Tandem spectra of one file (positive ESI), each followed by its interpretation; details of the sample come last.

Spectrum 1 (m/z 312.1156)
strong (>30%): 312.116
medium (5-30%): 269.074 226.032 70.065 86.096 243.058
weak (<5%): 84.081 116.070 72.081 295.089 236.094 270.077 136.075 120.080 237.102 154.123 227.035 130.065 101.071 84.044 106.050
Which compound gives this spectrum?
[M+H]+ of C17H17N3OS; a weak lead is 6-piperazin-1-ylbenzo[b][1,4]benzothiazepin-2-ol, Oc1ccc2c(c1)Sc1ccccc1C(N1CCNCC1)=N2 or something close to it. Likely class: Benzothiazepines. RT = 162 s.
Structure candidates for C17H17N3OS [M+H]+, most likely first: 6-piperazin-1-ylbenzo[b][1,4]benzothiazepin-2-ol, Oc1ccc2c(c1)Sc1ccccc1C(N1CCNCC1)=N2, p=37%; 6-piperazin-1-ylbenzo[b][1,4]benzothiazepin-9-ol, Oc1ccc2c(c1)Sc1ccccc1N=C2N1CCNCC1, p=5%; other, p=58%
Peaks: 70.065 C4H8N+; 72.081 C4H10N+; 84.081 C5H10N+; 86.096 C5H12N+; 101.071 C4H9N2O+; 120.080 C8H10N+; 130.065 C9H8N+; 136.075 C8H10NO+; 226.032 C13H8NOS+ (C4H10N2 lost); 236.094 C15H12N2O+•; 237.102 C15H13N2O+ (C2H5NS lost); 243.058 C13H11N2OS+ (C4H7N lost); 269.074 C15H13N2OS+ (C2H5N lost); 295.089 C17H15N2OS+ (NH3 lost); 312.116 C17H18N3OS+ (precursor)

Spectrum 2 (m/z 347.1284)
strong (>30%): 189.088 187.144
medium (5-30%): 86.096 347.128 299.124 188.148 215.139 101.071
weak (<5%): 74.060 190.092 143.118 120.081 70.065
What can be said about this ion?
Tentative formulas, best first: C15H19N6O2S+ (83% of fragment height). By mass alone: 101.071 C4H9N2O+, 86.096 C5H12N+. Possible markers: 86.096 (leucine or isoleucine immonium). RT = 155 s

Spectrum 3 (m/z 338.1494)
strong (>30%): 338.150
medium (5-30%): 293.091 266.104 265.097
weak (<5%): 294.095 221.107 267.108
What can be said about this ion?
[M+H]+ of C19H19N3O3; best candidate, uncertain: Zolpidem carboxylic acid, Cc1ccc2nc(-c3ccc(C(=O)O)cc3)c(CC(=O)N(C)C)n2c1. Likely class: Azoles. RT = 158 s.
Structure candidates for C19H19N3O3 [M+H]+, most likely first: Zolpidem carboxylic acid, Cc1ccc2nc(-c3ccc(C(=O)O)cc3)c(CC(=O)N(C)C)n2c1, p=57%; Cc1ccc(-c2nc3ccc(C(=O)O)cn3c2CC(=O)N(C)C)cc1, p=9%; other, p=34%
Peaks: 221.107 C15H13N2+; 265.097 C16H13N2O2+ (C3H7NO lost); 266.104 C16H14N2O2+•; 293.091 C17H13N2O3+ (C2H7N lost); 338.150 C19H20N3O3+ (precursor)

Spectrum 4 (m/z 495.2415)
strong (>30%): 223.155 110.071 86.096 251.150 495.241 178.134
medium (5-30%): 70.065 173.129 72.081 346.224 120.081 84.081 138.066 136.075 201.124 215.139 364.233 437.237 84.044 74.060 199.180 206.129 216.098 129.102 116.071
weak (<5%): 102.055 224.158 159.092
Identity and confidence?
C23H35N4O8+; most likely C23H34N4O8 as [M+H]+. No structure assigned. RT = 168 s.
Peaks: 70.065 C4H8N+; 72.081 C4H10N+; 74.060 C3H8NO+; 84.044 C4H6NO+; 84.081 C5H10N+; 86.096 C5H12N+; 102.055 C4H8NO2+; 110.071 C5H8N3+; 116.071 C5H10NO2+; 120.081 C8H10N+; 129.102 C6H13N2O+; 136.075 C8H10NO+; 138.066 C6H8N3O+; 159.092 C10H11N2+; 173.129 C8H17N2O2+; 178.134 C10H16N3+; 199.180 C11H23N2O+; 201.124 C9H17N2O3+; 206.129 C11H16N3O+; 215.139 C10H19N2O3+; 216.098 C8H14N3O4+; 223.155 C11H19N4O+; 346.224 C17H32NO6+; 437.237 C21H33N4O6+ (C2H2O2 lost); 495.241 C23H35N4O8+ (precursor)

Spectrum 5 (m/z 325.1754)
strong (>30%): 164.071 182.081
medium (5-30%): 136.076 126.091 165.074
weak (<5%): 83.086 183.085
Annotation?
C16H25N2O5+; most likely C16H24N2O5 as [M+H]+. No structure assigned. This scan alone may not settle the call. RT = 170 s.
Peaks: 83.086 C6H11+; 126.091 C7H12NO+; 136.076 C8H10NO+; 164.071 C9H10NO2+; 182.081 C9H12NO3+

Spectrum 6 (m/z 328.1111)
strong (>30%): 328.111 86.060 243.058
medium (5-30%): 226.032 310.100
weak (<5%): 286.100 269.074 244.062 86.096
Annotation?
C17H18N3O2S+; most likely C17H17N3O2S as [M+H]+. No structure assigned. RT = 169 s.
Peaks: 86.060 C4H8NO+; 226.032 C13H8NOS+; 243.058 C13H11N2OS+ (C4H7NO lost); 269.074 C15H13N2OS+ (C2H5NO lost); 286.100 C15H16N3OS+ (C2H2O lost); 310.100 C17H16N3OS+ (H2O lost); 328.111 C17H18N3O2S+ (precursor)

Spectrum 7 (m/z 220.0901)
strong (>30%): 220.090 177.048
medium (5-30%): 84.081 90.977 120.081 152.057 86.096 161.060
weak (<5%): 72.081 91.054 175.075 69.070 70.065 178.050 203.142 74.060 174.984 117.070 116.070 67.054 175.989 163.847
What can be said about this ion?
C11H14N3S+; most likely C11H13N3S as [M+H]+. No structure assigned. Likely class: Diazinanes. RT = 165 s.
Structure candidates for C11H13N3S [M+H]+, most likely first: 3-piperazin-1-yl-1,2-benzothiazole, c1ccc2c(N3CCNCC3)nsc2c1, p=46%; other, p=54%
Peaks: 69.070 C5H9+; 70.065 C4H8N+; 72.081 C4H10N+; 84.081 C5H10N+; 91.054 C7H7+; 120.081 C8H10N+; 177.048 C9H9N2S+ (C2H5N lost); 220.090 C11H14N3S+ (precursor)

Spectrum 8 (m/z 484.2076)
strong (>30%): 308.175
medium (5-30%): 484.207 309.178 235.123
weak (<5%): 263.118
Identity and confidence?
C25H30N3O7+; most likely C25H29N3O7 as [M+H]+. No structure assigned. Likely class: Azoles. RT = 163 s.
Structure candidates for C25H29N3O7 [M+H]+, most likely first: CCN(C(=O)Cc1c(-c2ccc(C)cc2)nc2ccc(C)cn12)C1OC(C(=O)O)C(O)C(O)C1O (in silico), p=23%; other, p=77%
Peaks: 235.123 C16H15N2+; 308.175 C19H22N3O+; 484.207 C25H30N3O7+ (precursor)

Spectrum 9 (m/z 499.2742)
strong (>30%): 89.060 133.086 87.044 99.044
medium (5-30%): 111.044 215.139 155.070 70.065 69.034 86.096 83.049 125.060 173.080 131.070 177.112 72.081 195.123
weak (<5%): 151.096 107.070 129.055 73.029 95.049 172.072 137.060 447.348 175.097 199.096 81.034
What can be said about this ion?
By mass alone: 155.070 C8H11O3+, 133.086 C6H13O3+, 131.070 C6H11O3+, 125.060 C7H9O2+, 111.044 C6H7O2+, 99.044 C5H7O2+, 89.060 C4H9O2+, 87.044 C4H7O2+, 86.096 C5H12N+, 83.049 C5H7O+, 72.081 C4H10N+, 70.065 C4H8N+, 69.034 C4H5O+. Possible markers: 133.086 (polyethylene glycol unit), 89.060 (polyethylene glycol unit), 86.096 (leucine or isoleucine immonium). RT = 164 s

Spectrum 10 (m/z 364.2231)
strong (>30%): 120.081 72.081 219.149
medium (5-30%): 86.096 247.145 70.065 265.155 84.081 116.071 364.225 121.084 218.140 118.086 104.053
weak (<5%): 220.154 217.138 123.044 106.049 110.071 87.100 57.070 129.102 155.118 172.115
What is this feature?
[M+H]+ of C19H29N3O4; a weak lead is Val-Phe-Val, CC(C)C(N)C(=O)NC(Cc1ccccc1)C(=O)NC(C(=O)O)C(C)C or something close to it. Likely class: Polypeptides. RT = 161 s.
Structure candidates for C19H29N3O4 [M+H]+, most likely first: Phe-Val-Val, CC(C)C(NC(=O)C(NC(=O)C(N)Cc1ccccc1)C(C)C)C(=O)O, p=30%; Val-Phe-Val, CC(C)C(N)C(=O)NC(Cc1ccccc1)C(=O)NC(C(=O)O)C(C)C, p=5%; other, p=65%
Peaks: 70.065 C4H8N+; 72.081 C4H10N+; 84.081 C5H10N+; 86.096 C5H12N+; 110.071 C5H8N3+; 116.071 C5H10NO2+; 118.086 C5H12NO2+; 120.081 C8H10N+; 123.044 C7H7O2+; 219.149 C13H19N2O+; 247.145 C14H19N2O2+; 265.155 C14H21N2O3+ (C5H9NO lost); 364.225 C19H30N3O4+ (precursor)

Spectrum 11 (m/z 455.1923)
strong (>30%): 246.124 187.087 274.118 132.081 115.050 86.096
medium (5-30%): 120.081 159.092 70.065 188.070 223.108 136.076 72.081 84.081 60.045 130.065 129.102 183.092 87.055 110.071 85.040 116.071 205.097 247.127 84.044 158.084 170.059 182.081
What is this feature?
Likely NC(CO)C(=O)NC(Cc1c[nH]c2ccccc12)C(=O)NC(Cc1ccc(O)cc1)C(=O)O or a close isomer (C23H26N4O6, [M+H]+). Likely class: Polypeptides. RT = 170 s.
Structure candidates for C23H26N4O6 [M+H]+, most likely first: NC(CO)C(=O)NC(Cc1c[nH]c2ccccc12)C(=O)NC(Cc1ccc(O)cc1)C(=O)O, p=78%; other, p=22%
Peaks: 60.045 C2H6NO+; 70.065 C4H8N+; 72.081 C4H10N+; 84.044 C4H6NO+; 84.081 C5H10N+; 85.040 C3H5N2O+; 86.096 C5H12N+; 87.055 C3H7N2O+; 110.071 C5H8N3+; 115.050 C4H7N2O2+; 116.071 C5H10NO2+; 120.081 C8H10N+; 129.102 C6H13N2O+; 130.065 C9H8N+; 132.081 C9H10N+; 136.076 C8H10NO+; 159.092 C10H11N2+; 170.059 C11H8NO+; 182.081 C9H12NO3+; 183.092 C12H11N2+; 187.087 C11H11N2O+; 188.070 C11H10NO2+; 205.097 C11H13N2O2+; 223.108 C11H15N2O3+; 246.124 C13H16N3O2+; 274.118 C14H16N3O3+

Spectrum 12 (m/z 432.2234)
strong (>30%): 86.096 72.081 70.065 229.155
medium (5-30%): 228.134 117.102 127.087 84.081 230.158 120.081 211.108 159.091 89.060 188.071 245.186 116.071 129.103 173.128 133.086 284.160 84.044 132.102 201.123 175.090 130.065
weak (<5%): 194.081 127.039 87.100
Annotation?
[M+H]+ of C21H29N5O5; a weak lead is CC(C)C(N)C(=O)NC(CCC(N)=O)C(=O)NC(Cc1c[nH]c2ccccc12)C(=O)O or something close to it. RT = 162 s.
Structure candidates for C21H29N5O5 [M+H]+, most likely first: CC(C)C(N)C(=O)NC(CCC(N)=O)C(=O)NC(Cc1c[nH]c2ccccc12)C(=O)O, p=69%; other, p=31%
Peaks: 70.065 C4H8N+; 72.081 C4H10N+; 84.044 C4H6NO+; 84.081 C5H10N+; 86.096 C5H12N+; 116.071 C5H10NO2+; 117.102 C5H13N2O+; 120.081 C8H10N+; 127.039 C6H7O3+; 127.087 C6H11N2O+; 129.103 C6H13N2O+; 130.065 C9H8N+; 132.102 C6H14NO2+; 159.091 C10H11N2+; 173.128 C8H17N2O2+; 188.071 C11H10NO2+; 194.081 C10H12NO3+; 201.123 C9H17N2O3+; 211.108 C10H15N2O3+; 228.134 C10H18N3O3+; 229.155 C11H21N2O3+; 245.186 C12H25N2O3+; 284.160 C13H22N3O4+

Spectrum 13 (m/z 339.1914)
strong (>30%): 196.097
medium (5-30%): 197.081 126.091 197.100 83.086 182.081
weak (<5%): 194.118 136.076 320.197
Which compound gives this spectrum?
Tentative composition C17H27N2O5+. This ion alone may not settle the call. RT = 168 s.
Peaks: 83.086 C6H11+; 126.091 C7H12NO+; 136.076 C8H10NO+; 182.081 C9H12NO3+; 194.118 C11H16NO2+; 196.097 C10H14NO3+; 197.081 C10H13O4+

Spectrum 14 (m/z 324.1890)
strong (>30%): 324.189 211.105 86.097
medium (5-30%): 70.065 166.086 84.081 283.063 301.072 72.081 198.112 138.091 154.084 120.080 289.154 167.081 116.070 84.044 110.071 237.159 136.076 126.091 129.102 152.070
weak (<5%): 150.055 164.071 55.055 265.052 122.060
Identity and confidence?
Tentative composition C14H27N3NaO4+. RT = 165 s.
Peaks: 55.055 C4H7+; 70.065 C4H8N+; 72.081 C4H10N+; 84.044 C4H6NO+; 84.081 C5H10N+; 86.097 C5H12N+; 110.071 C5H8N3+; 116.070 C5H10NO2+; 120.080 C8H10N+; 122.060 C7H8NO+; 126.091 C7H12NO+; 129.102 C6H13N2O+; 136.076 C8H10NO+; 138.091 C8H12NO+; 150.055 C8H8NO2+; 152.070 C8H10NO2+; 154.084 C6H13NNaO2+; 164.071 C9H10NO2+; 166.086 C9H12NO2+; 167.081 C8H11N2O2+; 198.112 C10H16NO3+; 211.105 C8H16N2NaO3+; 237.159 C13H21N2O2+ (CH6NNaO2 lost); 324.189 C14H27N3NaO4+ (precursor)

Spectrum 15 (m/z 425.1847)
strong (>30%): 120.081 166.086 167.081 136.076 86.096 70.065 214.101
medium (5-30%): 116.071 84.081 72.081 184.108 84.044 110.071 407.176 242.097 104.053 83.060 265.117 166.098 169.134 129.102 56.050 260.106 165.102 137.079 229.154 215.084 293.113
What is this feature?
C19H29N4O5S+; most likely C19H28N4O5S as [M+H]+. No structure assigned. RT = 158 s.
Peaks: 56.050 C3H6N+; 70.065 C4H8N+; 72.081 C4H10N+; 83.060 C4H7N2+; 84.044 C4H6NO+; 84.081 C5H10N+; 86.096 C5H12N+; 104.053 C4H10NS+; 110.071 C5H8N3+; 116.071 C5H10NO2+; 120.081 C8H10N+; 129.102 C6H13N2O+; 136.076 C8H10NO+; 165.102 C9H13N2O+; 166.086 C9H12NO2+; 166.098 C8H12N3O+; 167.081 C8H11N2O2+; 169.134 C9H17N2O+; 184.108 C8H14N3O2+; 214.101 C9H16N3OS+; 215.084 C9H15N2O2S+; 229.154 C11H21N2O3+; 265.117 C13H17N2O4+; 293.113 C14H17N2O5+; 407.176 C19H27N4O4S+ (H2O lost)

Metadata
Sample origin: Homo sapiens
MS platform: Q Exactive
Preparation in this study: Fecal samples (200 mg in 1 ml) extracted and analysed by C18 reversed-phase UHPLC on a Thermo Q Exactive in positive mode.
Method: C18 RP UHPLC positive, Q Exactive
Material: stool
Treatment: stored in buffer
Dataset: Neurogerm Core buffer-stored samples.
Tags: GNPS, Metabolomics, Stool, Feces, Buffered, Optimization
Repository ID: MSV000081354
